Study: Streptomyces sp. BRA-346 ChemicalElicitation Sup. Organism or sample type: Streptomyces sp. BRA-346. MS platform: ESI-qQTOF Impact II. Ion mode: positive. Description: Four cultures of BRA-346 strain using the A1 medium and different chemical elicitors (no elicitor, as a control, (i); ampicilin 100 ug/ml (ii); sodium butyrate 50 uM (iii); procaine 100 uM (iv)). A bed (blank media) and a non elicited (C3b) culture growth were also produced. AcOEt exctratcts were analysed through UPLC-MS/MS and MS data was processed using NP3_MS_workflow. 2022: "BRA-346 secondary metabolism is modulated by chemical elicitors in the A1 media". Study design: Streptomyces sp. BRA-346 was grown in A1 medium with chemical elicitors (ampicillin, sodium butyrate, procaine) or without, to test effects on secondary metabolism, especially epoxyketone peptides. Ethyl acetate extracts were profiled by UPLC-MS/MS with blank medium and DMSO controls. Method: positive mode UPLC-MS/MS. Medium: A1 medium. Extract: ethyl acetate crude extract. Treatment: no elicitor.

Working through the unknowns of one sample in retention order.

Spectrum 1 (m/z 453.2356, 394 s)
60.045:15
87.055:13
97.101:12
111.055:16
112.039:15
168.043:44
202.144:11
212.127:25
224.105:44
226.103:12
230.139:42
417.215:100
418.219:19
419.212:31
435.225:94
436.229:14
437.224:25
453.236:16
Mass differences fit H2O to 435.225, 2 H2O to 417.215. By mass alone: 112.039 C5H6NO2+, 111.055 C5H7N2O+, 60.045 C2H6NO+. Formula: undetermined. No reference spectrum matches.

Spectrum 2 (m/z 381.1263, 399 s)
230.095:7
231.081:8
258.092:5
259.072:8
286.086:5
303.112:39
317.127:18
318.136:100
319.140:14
Candidate ion formulas, none certain: C21H21N2O3S+ 0.53. If right, neutral C21H20N2O3S, [M+H]+. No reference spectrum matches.

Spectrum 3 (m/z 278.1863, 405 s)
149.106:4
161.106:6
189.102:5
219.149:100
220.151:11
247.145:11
Mass differences fit CH5N to 247.145. Best ion formula, uncertain: C15H24N3O2+.
